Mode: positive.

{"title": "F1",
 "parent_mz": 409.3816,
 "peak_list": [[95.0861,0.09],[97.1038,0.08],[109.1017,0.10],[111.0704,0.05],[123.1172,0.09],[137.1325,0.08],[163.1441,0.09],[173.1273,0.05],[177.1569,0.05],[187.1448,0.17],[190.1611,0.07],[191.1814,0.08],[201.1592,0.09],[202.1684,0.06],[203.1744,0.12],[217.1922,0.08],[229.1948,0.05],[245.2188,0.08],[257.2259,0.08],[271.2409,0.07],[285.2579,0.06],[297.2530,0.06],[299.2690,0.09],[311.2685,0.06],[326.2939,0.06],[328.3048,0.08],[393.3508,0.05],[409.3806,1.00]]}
Ion formula probably C30H49+. RT 9.2 min.

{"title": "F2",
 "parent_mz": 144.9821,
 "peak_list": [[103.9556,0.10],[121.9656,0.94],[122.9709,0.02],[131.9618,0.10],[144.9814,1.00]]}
Ion formula probably C5H2N2NaS+. This scan alone may not settle the call. Some main peaks are unassigned, so the spectrum may be mixed. RT 9.5 min.

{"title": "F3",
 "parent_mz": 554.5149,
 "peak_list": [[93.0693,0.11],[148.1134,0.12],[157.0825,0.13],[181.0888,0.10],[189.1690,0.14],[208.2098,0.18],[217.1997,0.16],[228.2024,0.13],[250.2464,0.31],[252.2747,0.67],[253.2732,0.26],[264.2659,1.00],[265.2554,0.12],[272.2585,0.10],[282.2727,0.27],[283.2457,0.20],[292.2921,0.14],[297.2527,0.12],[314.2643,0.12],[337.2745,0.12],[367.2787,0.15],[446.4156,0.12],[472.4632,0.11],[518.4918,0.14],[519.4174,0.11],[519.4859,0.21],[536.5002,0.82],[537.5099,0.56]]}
Probably Cer 34:1;O3, C34H67NO4, as [M+H]+. RT 9.6 min.

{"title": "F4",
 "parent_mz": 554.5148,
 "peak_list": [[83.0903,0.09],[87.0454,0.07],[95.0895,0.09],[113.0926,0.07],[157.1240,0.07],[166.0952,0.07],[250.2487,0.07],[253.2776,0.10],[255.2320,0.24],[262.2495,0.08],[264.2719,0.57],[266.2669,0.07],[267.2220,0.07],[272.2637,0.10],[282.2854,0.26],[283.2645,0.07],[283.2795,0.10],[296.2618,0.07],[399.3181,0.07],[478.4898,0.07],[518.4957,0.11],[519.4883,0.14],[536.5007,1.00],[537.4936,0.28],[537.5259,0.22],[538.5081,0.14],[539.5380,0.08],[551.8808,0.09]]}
Ion C34H68NO4+, likely [M+H]+ of C34H67NO4; structure open. RT 9.6 min.

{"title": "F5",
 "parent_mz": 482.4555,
 "peak_list": [[95.0834,0.04],[115.0762,0.03],[117.0897,0.03],[171.1028,0.04],[205.0763,0.03],[226.2161,1.00,"C14H28NO+"],[227.2173,0.22],[228.1995,0.02],[232.1954,0.03],[233.1689,0.02],[239.2336,0.03],[244.2257,0.57,"C14H30NO2+"],[245.2313,0.11],[254.2447,0.15],[255.2502,0.08],[261.1740,0.03],[272.2572,0.18,"C16H34NO2+"],[273.2706,0.04],[282.2792,0.07,"C18H36NO+"],[300.2802,0.05],[423.2591,0.03],[463.4145,0.03],[480.4824,0.03]]}
Ion C30H60NO3+, likely [M+H]+ of C30H59NO3; structure open. Class: Fatty Acyls. This scan alone may not settle the call. Confidence 0.89. RT 9.7 min.

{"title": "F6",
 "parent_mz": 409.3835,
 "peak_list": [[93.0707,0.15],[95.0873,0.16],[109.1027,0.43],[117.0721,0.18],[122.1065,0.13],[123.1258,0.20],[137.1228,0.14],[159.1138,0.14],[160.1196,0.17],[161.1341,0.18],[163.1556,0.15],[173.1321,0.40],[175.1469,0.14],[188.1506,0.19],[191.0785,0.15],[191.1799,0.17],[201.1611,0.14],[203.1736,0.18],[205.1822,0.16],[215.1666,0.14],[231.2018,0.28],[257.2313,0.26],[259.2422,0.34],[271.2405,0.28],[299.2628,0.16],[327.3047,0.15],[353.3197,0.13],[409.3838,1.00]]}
The ion is C30H49+. This scan alone may not settle the call. Some main peaks are unassigned, so the spectrum may be mixed. RT 9.2 min.

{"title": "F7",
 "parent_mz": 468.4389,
 "peak_list": [[109.0758,0.03],[184.1691,0.03],[226.2150,1.00,"C14H28NO+"],[227.2190,0.17],[230.2162,0.03],[240.2316,0.24,"C15H30NO+"],[244.2274,0.27,"C14H30NO2+"],[245.2305,0.06],[254.2526,0.07],[258.2531,0.06],[267.1449,0.04],[269.2547,0.03],[272.2568,0.08,"C16H34NO2+ (loss of C13H24O)"],[285.1119,0.04],[286.2856,0.04],[299.1637,0.05],[318.7961,0.03],[379.3244,0.02],[409.2601,0.03],[413.3087,0.03]]}
Ion formula probably C29H58NO3+. This scan alone may not settle the call. Confidence 0.88. RT 9.4 min.

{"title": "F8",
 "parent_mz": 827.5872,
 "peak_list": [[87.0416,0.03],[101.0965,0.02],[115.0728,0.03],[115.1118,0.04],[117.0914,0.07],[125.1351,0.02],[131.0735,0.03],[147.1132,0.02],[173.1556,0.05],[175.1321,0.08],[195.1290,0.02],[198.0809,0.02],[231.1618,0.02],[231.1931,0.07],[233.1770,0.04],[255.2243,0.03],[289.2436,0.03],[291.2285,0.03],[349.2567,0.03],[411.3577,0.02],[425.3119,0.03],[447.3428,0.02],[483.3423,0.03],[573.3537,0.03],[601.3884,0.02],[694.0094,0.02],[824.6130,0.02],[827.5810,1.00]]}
Low-mass fragments fit 117.0914 C6H13O2+, 101.0965 C6H13O+. No confident formula. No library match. RT 9.1 min.

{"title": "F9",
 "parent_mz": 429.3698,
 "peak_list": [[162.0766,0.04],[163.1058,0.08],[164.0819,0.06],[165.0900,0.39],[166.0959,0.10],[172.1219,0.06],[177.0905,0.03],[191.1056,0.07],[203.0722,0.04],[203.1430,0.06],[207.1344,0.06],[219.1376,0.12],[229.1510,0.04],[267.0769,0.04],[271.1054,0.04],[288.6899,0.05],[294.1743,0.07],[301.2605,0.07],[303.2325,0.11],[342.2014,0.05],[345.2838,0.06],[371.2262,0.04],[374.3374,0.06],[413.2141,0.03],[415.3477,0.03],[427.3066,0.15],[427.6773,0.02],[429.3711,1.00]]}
Ion formula probably C29H49O2+. RT 9.7 min.

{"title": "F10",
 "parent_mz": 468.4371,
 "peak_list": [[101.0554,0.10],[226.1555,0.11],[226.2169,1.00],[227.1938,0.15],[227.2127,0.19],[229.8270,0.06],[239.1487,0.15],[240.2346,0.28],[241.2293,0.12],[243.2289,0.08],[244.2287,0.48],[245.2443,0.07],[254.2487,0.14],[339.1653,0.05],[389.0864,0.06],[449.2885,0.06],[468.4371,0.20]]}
Ion formula probably C29H58NO3+. This scan alone may not settle the call. RT 9.4 min.

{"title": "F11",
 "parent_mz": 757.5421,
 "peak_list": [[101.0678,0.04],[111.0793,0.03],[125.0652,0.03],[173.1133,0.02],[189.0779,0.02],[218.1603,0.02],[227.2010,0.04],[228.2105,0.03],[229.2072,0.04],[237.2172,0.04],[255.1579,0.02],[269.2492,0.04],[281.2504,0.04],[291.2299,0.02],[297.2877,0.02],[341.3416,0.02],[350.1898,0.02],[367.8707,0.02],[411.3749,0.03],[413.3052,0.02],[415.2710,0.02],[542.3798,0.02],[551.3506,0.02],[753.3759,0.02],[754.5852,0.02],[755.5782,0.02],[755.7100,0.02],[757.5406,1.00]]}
Ion formula probably C40H78NaO11+. Another ion of the same compound would help confirm this. RT 9.1 min.

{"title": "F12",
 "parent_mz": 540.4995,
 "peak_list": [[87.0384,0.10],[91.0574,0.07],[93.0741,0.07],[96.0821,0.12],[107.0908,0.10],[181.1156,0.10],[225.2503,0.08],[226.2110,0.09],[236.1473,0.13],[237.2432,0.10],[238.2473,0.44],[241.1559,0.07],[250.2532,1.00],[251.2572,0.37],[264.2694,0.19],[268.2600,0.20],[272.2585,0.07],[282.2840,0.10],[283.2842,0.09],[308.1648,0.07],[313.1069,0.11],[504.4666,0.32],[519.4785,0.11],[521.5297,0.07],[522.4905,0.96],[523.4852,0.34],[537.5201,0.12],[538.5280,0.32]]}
The ion is C33H66NO4+. Some main peaks are unassigned, so the spectrum may be mixed. RT 9.3 min.

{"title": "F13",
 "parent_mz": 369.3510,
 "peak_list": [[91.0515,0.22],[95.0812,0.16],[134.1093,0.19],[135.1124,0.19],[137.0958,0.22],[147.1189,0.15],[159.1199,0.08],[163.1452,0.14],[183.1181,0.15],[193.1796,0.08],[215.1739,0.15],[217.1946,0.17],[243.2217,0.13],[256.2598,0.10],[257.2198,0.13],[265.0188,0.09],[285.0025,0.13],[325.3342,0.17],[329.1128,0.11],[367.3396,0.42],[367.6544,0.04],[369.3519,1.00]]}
Ion formula probably C27H45+. This scan alone may not settle the call. RT 9.0 min.

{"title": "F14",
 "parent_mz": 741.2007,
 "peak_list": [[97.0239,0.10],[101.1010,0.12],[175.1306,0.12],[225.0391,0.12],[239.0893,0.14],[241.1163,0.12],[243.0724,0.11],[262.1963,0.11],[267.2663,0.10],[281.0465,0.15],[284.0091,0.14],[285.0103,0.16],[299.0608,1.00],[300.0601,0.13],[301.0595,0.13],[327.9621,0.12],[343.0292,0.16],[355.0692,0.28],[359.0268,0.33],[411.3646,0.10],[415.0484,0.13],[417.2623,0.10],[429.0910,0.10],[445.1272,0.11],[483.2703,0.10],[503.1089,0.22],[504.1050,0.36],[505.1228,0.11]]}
Reads as siloxane background ion. This scan alone may not settle the call. Confidence 0.93. RT 9.1 min.

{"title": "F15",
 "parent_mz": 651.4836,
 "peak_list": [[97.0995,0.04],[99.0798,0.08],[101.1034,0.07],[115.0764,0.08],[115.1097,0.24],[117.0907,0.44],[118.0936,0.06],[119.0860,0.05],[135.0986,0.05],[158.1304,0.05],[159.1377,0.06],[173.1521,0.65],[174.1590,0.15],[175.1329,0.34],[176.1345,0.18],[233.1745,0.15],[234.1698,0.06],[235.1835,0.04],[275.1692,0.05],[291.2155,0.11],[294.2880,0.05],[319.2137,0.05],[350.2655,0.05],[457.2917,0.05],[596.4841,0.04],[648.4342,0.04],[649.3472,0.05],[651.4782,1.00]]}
Low-mass fragments fit 174.1590 C8H20N3O+, 119.0860 C9H11+. No confident formula. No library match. RT 9.3 min.

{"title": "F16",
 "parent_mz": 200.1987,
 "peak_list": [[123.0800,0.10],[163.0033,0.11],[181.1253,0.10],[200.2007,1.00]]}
Ion formula probably C12H26NO+. This scan alone may not settle the call. RT 9.5 min.

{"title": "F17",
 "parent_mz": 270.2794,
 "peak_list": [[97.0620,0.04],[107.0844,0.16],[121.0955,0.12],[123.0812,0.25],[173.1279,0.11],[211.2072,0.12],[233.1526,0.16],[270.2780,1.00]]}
Ion formula probably C17H36NO+. RT 9.3 min.

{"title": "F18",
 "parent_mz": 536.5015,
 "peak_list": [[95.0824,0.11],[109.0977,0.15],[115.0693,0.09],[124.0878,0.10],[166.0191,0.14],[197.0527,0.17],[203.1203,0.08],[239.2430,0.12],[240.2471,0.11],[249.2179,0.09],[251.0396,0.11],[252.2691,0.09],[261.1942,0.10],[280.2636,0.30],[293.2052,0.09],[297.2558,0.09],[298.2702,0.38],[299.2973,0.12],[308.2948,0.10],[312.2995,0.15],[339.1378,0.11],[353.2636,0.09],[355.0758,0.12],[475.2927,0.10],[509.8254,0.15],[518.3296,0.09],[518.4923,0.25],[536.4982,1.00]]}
Ion formula probably C34H66NO3+. RT 9.0 min.

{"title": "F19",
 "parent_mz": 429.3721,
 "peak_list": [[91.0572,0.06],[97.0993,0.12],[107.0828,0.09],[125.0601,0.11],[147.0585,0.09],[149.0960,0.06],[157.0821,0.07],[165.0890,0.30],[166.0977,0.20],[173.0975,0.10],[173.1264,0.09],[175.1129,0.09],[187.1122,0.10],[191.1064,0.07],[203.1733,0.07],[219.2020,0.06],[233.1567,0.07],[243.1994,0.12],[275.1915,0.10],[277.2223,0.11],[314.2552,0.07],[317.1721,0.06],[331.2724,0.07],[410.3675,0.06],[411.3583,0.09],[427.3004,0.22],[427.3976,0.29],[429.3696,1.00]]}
Ion formula probably C29H49O2+. RT 9.2 min.

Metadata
Species: Homo sapiens
Instrument: maXis
Preparation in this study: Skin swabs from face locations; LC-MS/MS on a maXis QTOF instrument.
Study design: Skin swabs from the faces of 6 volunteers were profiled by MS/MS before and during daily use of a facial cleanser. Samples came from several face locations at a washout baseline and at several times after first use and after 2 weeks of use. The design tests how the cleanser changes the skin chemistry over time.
Time: day 14, 4 hours after use
Treatment: Colgate facial cleanser
Material: facial skin swab
Dataset: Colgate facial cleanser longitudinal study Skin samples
Keywords: Facial cleanser, skin, temporal
